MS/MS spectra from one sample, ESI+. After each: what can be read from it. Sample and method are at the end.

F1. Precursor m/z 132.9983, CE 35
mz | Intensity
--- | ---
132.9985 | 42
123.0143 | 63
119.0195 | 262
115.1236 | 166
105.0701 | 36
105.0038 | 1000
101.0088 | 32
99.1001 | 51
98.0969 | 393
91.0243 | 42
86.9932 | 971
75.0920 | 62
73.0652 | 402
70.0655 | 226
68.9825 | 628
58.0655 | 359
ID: Probably not a sample metabolite as such: magnesium adduct ion, MgC2H5O5+. Confidence 0.75. The spectrum may be mixed. Elutes at 33 s.

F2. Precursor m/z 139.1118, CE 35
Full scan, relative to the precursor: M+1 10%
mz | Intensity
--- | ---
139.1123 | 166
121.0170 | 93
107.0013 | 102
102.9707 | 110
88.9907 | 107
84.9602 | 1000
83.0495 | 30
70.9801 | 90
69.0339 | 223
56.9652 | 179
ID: C9H15O+; most likely C9H14O as [M+H]+. No structure assigned. Much of the strong signal is not assigned to this ion. Elutes at 32 s.

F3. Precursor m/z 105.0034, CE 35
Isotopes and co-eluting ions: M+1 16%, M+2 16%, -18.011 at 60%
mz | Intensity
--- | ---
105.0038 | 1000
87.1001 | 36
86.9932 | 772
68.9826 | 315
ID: Probably not a sample metabolite as such: magnesium adduct ion, MgCH5O4+. Confidence 0.92. Elutes at 32 s.

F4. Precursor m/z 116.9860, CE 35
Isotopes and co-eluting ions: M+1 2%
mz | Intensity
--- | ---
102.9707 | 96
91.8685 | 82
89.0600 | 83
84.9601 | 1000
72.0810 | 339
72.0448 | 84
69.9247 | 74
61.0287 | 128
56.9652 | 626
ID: Probably not a sample metabolite as such: calcium adduct ion, CaC2H5O3+. Confidence 0.60. Elutes at 32 s.

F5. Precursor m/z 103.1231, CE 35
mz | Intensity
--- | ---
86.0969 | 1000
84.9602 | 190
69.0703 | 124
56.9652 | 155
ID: C5H15N2+; most likely C5H14N2 as [M+H]+. No structure assigned. This scan alone may not settle the call. Confidence 0.93. The spectrum may be mixed. Elutes at 34 s.
Peak formulas, by exact mass: 86.0969 C5H12N+ (loss of NH3)
Ranked candidates for C5H14N2 [M+H]+: Cadaverine, NCCCCCN: 25%; something else: 75%

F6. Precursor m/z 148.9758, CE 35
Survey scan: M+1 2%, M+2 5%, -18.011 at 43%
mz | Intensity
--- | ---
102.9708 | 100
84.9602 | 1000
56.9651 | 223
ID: Likely inorganic or metal-containing ion. Confidence 0.80. Elutes at 32 s.

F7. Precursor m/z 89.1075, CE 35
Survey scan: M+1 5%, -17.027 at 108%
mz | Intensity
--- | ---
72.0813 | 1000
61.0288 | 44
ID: Best structure, with high confidence: Putrescine, NCCCCN (C4H12N2, [M+H]+). Class: Organonitrogen compounds. Confidence 0.93. Elutes at 32 s.
Peak formulas, by exact mass: 72.0813 C4H10N+ (loss of NH3)
Ranked candidates for C4H12N2 [M+H]+: Putrescine, NCCCCN: 93%; something else: 7%

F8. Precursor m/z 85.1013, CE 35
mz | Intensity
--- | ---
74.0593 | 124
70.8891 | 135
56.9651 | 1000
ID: Tentative composition C6H13+. Much of the strong signal is not assigned to this ion. The spectrum may be mixed. Elutes at 32 s.

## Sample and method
Organism: Vibrio cholerae
MS platform: Thermo Fusion Orbitrap
Method: rp pos
Material: bacterial cells
Strain: N16961 background
Sample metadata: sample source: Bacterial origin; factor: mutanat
Title: (p)ppGpp and DksA play crucial role in reducing the efficacy of -lactam antibiotics by modulating bacterial membrane permeability
